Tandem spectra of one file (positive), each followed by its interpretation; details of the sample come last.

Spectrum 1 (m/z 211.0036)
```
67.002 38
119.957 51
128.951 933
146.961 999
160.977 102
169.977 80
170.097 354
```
Reads as inorganic or metal-containing ion. Estimated probability 0.80. Elutes at 15.8 min.

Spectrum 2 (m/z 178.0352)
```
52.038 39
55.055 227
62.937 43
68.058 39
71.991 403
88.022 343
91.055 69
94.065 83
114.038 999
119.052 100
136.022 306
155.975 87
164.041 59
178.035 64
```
Likely sulforaphane, C[S+]([O-])CCCCN=C=S or a close isomer (C6H11NOS2, [M+H]+). Likely class: Sulfoxides. Estimated probability 0.87. Elutes at 15.5 min.
Annotated peaks: 55.055 C4H7+; 71.991 C2H2NS+; 88.022 C3H6NS+ (C3H6OS lost); 94.065 C6H8N+ (H4OS2 lost); 114.038 C5H8NS+ (CH4OS lost); 119.052 C5H11OS+ (CHNS lost); 178.035 C6H12NOS2+ (precursor)
Structure candidates for C6H11NOS2 [M+H]+, most likely first: sulforaphane, C[S+]([O-])CCCCN=C=S 0.42; 1-isothiocyanato-3-methylsulfinylbutane, CC(CCN=C=S)S(C)=O 0.04; none of these 0.54

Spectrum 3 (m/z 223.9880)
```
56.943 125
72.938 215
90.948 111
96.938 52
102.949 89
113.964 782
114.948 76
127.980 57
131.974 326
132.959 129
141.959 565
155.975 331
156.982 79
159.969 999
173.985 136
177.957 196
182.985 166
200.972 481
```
Reads as inorganic or metal-containing ion. Estimated probability 0.80. Elutes at 15.1 min.

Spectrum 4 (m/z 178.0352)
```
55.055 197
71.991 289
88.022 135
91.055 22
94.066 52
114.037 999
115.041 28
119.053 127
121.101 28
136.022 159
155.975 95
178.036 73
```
Likely sulforaphane, C[S+]([O-])CCCCN=C=S or a close isomer (C6H11NOS2, [M+H]+). Likely class: Sulfoxides. Estimated probability 0.86. Elutes at 14.9 min.
Annotated peaks: 55.055 C4H7+; 71.991 C2H2NS+; 88.022 C3H6NS+ (C3H6OS lost); 94.066 C6H8N+ (H4OS2 lost); 114.037 C5H8NS+ (CH4OS lost); 119.053 C5H11OS+ (CHNS lost); 178.036 C6H12NOS2+ (precursor)
Structure candidates for C6H11NOS2 [M+H]+, most likely first: sulforaphane, C[S+]([O-])CCCCN=C=S 0.41; 1-isothiocyanato-3-methylsulfinylbutane, CC(CCN=C=S)S(C)=O 0.04; none of these 0.55

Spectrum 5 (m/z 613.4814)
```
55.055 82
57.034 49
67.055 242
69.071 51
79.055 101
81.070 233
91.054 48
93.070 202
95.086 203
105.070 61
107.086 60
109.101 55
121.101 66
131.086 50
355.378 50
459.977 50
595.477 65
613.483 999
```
Ion C39H65O5+, likely [M+H]+ of C39H64O5; structure open. Estimated probability 0.89. Elutes at 15.8 min.
Annotated peaks: 55.055 C4H7+; 57.034 C3H5O+; 67.055 C5H7+; 69.071 C5H9+; 79.055 C6H7+; 81.070 C6H9+; 91.054 C7H7+; 93.070 C7H9+; 95.086 C7H11+; 105.070 C8H9+; 107.086 C8H11+; 109.101 C8H13+; 121.101 C9H13+; 131.086 C10H11+; 613.483 C39H65O5+ (precursor)

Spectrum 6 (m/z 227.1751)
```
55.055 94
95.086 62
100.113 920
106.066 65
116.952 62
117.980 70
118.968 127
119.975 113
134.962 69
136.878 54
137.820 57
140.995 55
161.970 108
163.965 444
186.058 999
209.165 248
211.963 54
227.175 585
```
Best ion formula, uncertain: C12H23N2O2+. Some main peaks are unassigned, so the spectrum may be mixed. Elutes at 15.7 min.

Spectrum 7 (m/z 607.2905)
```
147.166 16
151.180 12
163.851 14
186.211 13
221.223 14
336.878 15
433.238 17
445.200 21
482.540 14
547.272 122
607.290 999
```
Precursor loses C2H4O2 to 547.272. Candidate ion formulas, none certain: C35H43O9+ (43% of fragment height). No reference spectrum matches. Elutes at 15.0 min.

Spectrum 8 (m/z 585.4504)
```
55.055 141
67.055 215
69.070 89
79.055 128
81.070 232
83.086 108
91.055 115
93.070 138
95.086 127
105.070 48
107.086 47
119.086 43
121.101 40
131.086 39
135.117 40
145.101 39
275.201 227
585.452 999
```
Best ion formula, uncertain: C37H61O5+. Elutes at 14.9 min.
Annotated peaks: 55.055 C4H7+; 67.055 C5H7+; 69.070 C5H9+; 79.055 C6H7+; 81.070 C6H9+; 83.086 C6H11+; 91.055 C7H7+; 93.070 C7H9+; 95.086 C7H11+; 105.070 C8H9+; 107.086 C8H11+; 119.086 C9H11+; 121.101 C9H13+; 131.086 C10H11+; 135.117 C10H15+; 145.101 C11H13+; 275.201 C18H27O2+; 585.452 C37H61O5+ (precursor)

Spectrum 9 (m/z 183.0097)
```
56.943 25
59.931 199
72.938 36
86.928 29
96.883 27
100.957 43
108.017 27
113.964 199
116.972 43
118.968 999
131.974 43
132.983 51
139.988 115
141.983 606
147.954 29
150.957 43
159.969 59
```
Reads as inorganic or metal-containing ion. Estimated probability 0.80. Elutes at 17.8 min.

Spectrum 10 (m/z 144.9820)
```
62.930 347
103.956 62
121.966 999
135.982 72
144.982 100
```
Reads as inorganic or metal-containing ion. Estimated probability 0.80. Elutes at 18.7 min.

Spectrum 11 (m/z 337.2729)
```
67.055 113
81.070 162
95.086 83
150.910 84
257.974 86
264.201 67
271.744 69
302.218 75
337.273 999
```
Ion C21H37O3+, likely [M+H]+ of C21H36O3; structure open. Elutes at 17.8 min.

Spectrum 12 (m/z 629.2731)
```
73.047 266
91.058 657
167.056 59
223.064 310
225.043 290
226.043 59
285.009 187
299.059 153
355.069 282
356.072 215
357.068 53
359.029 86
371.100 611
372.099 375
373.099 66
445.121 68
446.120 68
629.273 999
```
Reads as siloxane background ion. Estimated probability 0.95. Elutes at 15.2 min.

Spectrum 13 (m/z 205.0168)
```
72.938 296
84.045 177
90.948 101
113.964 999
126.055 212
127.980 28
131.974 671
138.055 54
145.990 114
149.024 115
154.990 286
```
Reads as inorganic or metal-containing ion. Estimated probability 0.80. Elutes at 16.1 min.

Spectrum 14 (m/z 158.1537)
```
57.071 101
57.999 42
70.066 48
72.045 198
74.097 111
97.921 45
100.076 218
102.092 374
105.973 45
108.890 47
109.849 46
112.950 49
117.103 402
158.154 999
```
Ion C9H20NO+, likely [M+H]+ of C9H19NO; structure open. Estimated probability 0.97. Elutes at 16.4 min.
Annotated peaks: 57.071 C4H9+; 70.066 C4H8N+ (C5H12O lost); 72.045 C3H6NO+ (C6H14 lost); 74.097 C4H12N+ (C5H8O lost); 100.076 C5H10NO+ (C4H10 lost); 102.092 C5H12NO+ (C4H8 lost); 158.154 C9H20NO+ (precursor)
Structure candidates for C9H19NO [M+H]+, most likely first: isovaleryl diethylamide, CCN(CC)C(=O)CC(C)C 0.09; N,N-diethylpentanamide, CCCCC(=O)N(CC)CC 0.04; N-(2-methylpropyl)pentanamide, CCCCC(=O)NCC(C)C 0.03; none of these 0.84

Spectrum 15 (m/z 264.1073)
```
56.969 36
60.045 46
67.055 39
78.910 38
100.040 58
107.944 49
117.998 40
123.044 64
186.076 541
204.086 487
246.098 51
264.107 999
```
Ion C10H18NO7+, likely [M+H]+ of C10H17NO7; structure open. Estimated probability 0.83. Elutes at 14.9 min.
Annotated peaks: 60.045 C2H6NO+; 67.055 C5H7+; 100.040 C4H6NO2+; 123.044 C7H7O2+; 186.076 C8H12NO4+ (C2H6O3 lost); 204.086 C8H14NO5+ (C2H4O2 lost); 246.098 C10H16NO6+ (H2O lost); 264.107 C10H18NO7+ (precursor)

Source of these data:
Study design: Arabidopsis Col-0 plants were locally inoculated with avirulent or virulent Pseudomonas syringae, or MgCl2 as control, to induce systemic acquired resistance. Metabolomics of local infected leaves and uninfected distal leaves was compared.
Run type: pooled QC
Study: MetaboLights MTBLS1550 - GNPS Metabolomics analysis identifies metabolites associated with systemic acquired resistance in Arabidopsis
Tags: GNPS Metabolomics MetaboLights
Accession: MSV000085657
